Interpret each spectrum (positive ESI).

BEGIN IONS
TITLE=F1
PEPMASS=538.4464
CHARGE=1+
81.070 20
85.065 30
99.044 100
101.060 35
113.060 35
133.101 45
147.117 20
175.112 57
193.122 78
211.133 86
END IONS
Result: Best ion formula, uncertain: C32H60NO5+. It comes off at 377 s.
Assigned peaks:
- 211.133 = C12H19O3+
- 193.122 = C12H17O2+
- 175.112 = C12H15O+
- 147.117 = C11H15+
- 113.060 = C6H9O2+
- 101.060 = C5H9O2+
- 99.044 = C5H7O2+
- 85.065 = C5H9O+
- 81.070 = C6H9+

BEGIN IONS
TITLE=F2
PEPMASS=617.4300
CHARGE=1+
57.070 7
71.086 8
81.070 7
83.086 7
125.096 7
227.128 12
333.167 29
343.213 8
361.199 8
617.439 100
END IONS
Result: Small ions: 83.086 C6H11+, 81.070 C6H9+, 71.086 C5H11+, 57.070 C4H9+. It comes off at 379 s.

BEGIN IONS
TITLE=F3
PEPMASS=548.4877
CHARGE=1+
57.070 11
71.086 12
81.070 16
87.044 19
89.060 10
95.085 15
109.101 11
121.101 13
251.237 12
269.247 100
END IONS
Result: Candidate ion formulas, none certain: C31H66NO6+ (score 0.65, explains 100%). If right, neutral C31H62O6, [M+NH4]+. Under C31H66NO6+: main product ions: 269.247 C17H33O2+, 251.237 C17H31O+, 109.101 C8H13+, 95.085 C7H11+, 87.044 C4H7O2+, 81.070 C6H9+, 71.086 C5H11+, 57.070 C4H9+. It comes off at 380 s.

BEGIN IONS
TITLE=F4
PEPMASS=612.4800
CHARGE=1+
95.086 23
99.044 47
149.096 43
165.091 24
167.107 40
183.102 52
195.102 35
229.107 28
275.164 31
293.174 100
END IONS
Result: Best ion formula, uncertain: C35H66NO7+. It comes off at 377 s.
Assigned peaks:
- 293.174 = C17H25O4+
- 275.164 = C17H23O3+
- 229.107 = C11H17O5+
- 195.102 = C11H15O3+
- 183.102 = C10H15O3+
- 167.107 = C10H15O2+
- 165.091 = C10H13O2+
- 149.096 = C10H13O+
- 99.044 = C5H7O2+
- 95.086 = C7H11+

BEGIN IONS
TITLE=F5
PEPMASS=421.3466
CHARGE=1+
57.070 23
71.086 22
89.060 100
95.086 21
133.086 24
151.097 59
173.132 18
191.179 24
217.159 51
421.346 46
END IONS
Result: Ion formula C30H45O+; adduct and structure open. This scan alone may not settle the call. It comes off at 377 s.
Assigned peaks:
- 421.346 = C30H45O+ precursor
- 217.159 = C15H21O+
- 191.179 = C14H23+
- 173.132 = C13H17+
- 95.086 = C7H11+
- 71.086 = C5H11+
- 57.070 = C4H9+

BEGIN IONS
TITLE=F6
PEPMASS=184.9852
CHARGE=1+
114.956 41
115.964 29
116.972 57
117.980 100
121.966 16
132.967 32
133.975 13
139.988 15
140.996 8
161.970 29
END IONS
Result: Reads as inorganic or metal-containing ion. It comes off at 378 s.

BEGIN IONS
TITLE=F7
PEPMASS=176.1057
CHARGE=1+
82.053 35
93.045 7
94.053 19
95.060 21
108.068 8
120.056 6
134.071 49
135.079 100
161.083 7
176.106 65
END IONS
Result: Small ions: 134.071 C7H8N3+. It comes off at 379 s.

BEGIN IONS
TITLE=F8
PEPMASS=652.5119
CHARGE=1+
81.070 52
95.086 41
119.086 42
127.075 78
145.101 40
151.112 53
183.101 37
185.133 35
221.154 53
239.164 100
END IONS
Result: Best ion formula, uncertain: C38H70NO7+. This scan alone may not settle the call. It comes off at 376 s.
Assigned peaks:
- 239.164 = C14H23O3+
- 221.154 = C14H21O2+
- 185.133 = C14H17+
- 183.101 = C10H15O3+
- 151.112 = C10H15O+
- 145.101 = C11H13+
- 127.075 = C7H11O2+
- 119.086 = C9H11+
- 95.086 = C7H11+
- 81.070 = C6H9+

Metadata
Source: Homo sapiens
Acquired on: Q Exactive
Clinical group: healthy
Extract: ethanol-water (9:1)
Material: arm skin
Method: C18 positive ESI, Q Exactive
Dataset: Amerindians UrbanizationGradient
